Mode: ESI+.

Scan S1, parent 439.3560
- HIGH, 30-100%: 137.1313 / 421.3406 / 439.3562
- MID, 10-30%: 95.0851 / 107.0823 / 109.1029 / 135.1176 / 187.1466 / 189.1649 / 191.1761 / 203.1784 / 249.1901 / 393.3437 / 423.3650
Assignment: Fragment formulas: 203.1784 C15H23+, 187.1466 C14H19+, 137.1313 C10H17+, 95.0851 C7H11+. Composition C30H47O2+; not identified further. RT 16.9 min.

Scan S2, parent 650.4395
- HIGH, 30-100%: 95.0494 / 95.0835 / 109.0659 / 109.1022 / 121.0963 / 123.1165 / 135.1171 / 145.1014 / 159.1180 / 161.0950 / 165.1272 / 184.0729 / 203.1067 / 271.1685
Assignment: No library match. No confident formula. Small ions: 123.1165 C9H15+. RT 17.0 min.

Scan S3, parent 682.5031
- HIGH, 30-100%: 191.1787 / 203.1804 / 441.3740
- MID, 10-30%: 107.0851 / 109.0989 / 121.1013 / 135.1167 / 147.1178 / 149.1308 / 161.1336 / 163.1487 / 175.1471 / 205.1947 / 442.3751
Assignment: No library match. No confident formula. Small ions: 149.1308 C11H17+, 107.0851 C8H11+. RT 17.0 min.

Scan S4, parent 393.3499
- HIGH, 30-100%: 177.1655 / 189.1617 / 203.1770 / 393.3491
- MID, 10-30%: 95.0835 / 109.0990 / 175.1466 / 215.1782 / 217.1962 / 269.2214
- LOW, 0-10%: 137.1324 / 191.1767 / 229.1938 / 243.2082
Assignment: Best ion formula, uncertain: C29H45+. RT 17.1 min.

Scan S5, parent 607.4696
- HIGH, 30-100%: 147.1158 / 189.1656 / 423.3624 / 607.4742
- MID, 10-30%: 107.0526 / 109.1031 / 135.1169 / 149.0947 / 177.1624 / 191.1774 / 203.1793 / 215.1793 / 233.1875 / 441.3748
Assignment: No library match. No confident formula. Small ions: 147.1158 C11H15+. RT 17.1 min.

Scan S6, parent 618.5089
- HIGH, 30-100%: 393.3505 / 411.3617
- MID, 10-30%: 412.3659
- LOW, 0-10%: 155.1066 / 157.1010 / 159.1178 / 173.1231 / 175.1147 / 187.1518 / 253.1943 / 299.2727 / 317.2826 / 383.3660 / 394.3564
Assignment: Main product ions: 383.3660 C28H47+, 155.1066 C9H15O2+. Best ion formula, uncertain: C38H68NO5+. RT 17.2 min.

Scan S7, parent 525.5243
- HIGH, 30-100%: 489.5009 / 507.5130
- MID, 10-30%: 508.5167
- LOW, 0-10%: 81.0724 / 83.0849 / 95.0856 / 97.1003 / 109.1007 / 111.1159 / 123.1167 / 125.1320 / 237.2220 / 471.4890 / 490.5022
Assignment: Ion C34H69O3+, likely [M+H]+ of C34H68O3; structure open. RT 17.2 min.

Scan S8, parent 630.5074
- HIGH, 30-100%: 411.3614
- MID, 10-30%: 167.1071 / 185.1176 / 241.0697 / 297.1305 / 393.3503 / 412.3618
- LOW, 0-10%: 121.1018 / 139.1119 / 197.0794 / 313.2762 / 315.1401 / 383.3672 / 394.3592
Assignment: Ion C39H68NO5+, likely [M+NH4]+ of C39H64O5; structure open. RT 17.2 min.

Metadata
Organism: Euphorbia acanthothamnos
Instrument: maXis
Study design: Pooled ethyl acetate extracts of 43 Euphorbia species from a botanical garden greenhouse were profiled by LC-MS/MS to compare specialized metabolite diversity across species and subgeneric clades. The design is a species survey with one pooled extract per species.
Material: whole plant, pooled specimens
Method: LC-MS/MS reverse phase C18, ESI positive, qTOF maXis II
Extract: ethyl acetate then acetonitrile
Setting: botanical garden greenhouse
Study: Metabolomic profiles of 43 Euphorbia species
MassIVE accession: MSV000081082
